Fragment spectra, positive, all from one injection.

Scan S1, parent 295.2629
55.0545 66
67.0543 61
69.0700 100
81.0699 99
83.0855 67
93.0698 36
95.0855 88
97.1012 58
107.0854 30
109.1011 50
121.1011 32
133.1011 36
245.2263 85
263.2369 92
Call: Tentatively the lipid FA 18:1;O methyl ester (C19H36O3, [M+H-H2O]+). Eluted at 1.1 min.
Peak assignments: 55.0545: C4H7+; 67.0543: C5H7+; 69.0700: C5H9+; 81.0699: C6H9+; 83.0855: C6H11+; 93.0698: C7H9+; 95.0855: C7H11+; 97.1012: C7H13+; 107.0854: C8H11+; 109.1011: C8H13+; 121.1011: C9H13+; 133.1011: C10H13+; 245.2263: C18H29+ loss of CH6O2; 263.2369: C18H31O+ loss of CH4O

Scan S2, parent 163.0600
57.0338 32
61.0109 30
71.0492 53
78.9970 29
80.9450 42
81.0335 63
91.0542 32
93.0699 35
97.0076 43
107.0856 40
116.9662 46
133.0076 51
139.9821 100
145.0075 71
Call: Ion formula probably C6H11O5+. Much of the strong signal is not assigned to this ion. Eluted at 1.1 min.

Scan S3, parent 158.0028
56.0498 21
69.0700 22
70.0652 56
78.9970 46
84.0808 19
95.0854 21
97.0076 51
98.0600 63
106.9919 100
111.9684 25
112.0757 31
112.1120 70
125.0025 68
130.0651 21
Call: Unassigned. Eluted at 1.1 min.

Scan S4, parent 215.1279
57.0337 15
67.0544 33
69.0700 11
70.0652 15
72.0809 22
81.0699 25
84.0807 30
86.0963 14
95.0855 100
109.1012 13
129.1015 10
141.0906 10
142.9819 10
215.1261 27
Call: Precursor loses C6H10O4 to 69.0700. Low-mass fragments fit 141.0906 C8H13O2+, 109.1012 C8H13+, 95.0855 C7H11+, 86.0963 C5H12N+, 84.0807 C5H10N+, 81.0699 C6H9+, 72.0809 C4H10N+, 70.0652 C4H8N+, 69.0700 C5H9+, 67.0544 C5H7+, 57.0337 C3H5O+. Possible markers: 84.0807 (lysine or pipecolate immonium), 70.0652 (proline immonium). Eluted at 1.1 min.

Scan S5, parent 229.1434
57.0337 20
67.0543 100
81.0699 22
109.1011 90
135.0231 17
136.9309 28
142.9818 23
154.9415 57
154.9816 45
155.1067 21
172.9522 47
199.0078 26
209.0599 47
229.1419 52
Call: Low-mass fragments fit 155.1067 C9H15O2+, 109.1011 C8H13+, 81.0699 C6H9+, 67.0543 C5H7+, 57.0337 C3H5O+. Eluted at 1.2 min.

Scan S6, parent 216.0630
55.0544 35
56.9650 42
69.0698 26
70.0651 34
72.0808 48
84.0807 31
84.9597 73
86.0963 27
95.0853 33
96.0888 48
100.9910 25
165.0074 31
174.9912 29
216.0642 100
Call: Composition C10H11NNaO3+; not identified further. This ion alone may not settle the call. Eluted at 1.2 min.

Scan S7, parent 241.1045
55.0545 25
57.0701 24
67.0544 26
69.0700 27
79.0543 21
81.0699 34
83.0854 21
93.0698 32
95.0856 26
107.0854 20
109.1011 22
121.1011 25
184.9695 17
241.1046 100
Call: Low-mass fragments fit 109.1011 C8H13+, 95.0856 C7H11+, 83.0854 C6H11+, 81.0699 C6H9+, 79.0543 C6H7+, 69.0700 C5H9+, 67.0544 C5H7+, 57.0701 C4H9+, 55.0545 C4H7+. Eluted at 1.2 min.

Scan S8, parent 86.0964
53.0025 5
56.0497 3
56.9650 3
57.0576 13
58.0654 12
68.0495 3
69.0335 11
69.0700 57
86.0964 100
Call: Ion C5H12N+, likely [M+H]+ of C5H11N; structure open. Eluted at 1.2 min.
Ranked candidates for C5H11N [M+H]+: pentan-2-imine, CCCC(C)=N 0.09; Piperidine, C1CCNCC1 0.06; 2-methylbutan-1-imine, CCC(C)C=N 0.03; something else 0.82
Peak assignments: 56.0497: C3H6N+ loss of C2H6; 58.0654: C3H8N+ loss of C2H4; 69.0700: C5H9+ loss of NH3; 86.0964: C5H12N+ precursor

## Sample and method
Sample origin: Mus musculus
Mass spectrometer: Q Exactive
Preparation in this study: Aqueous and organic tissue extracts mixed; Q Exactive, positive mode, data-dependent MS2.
Extract: aqueous and organic extracts mixed
Material: oesophagus tissue
Method: Q Exactive, positive mode, ddMS2
Study: Mice GIMap Oesophagus Positive
MassIVE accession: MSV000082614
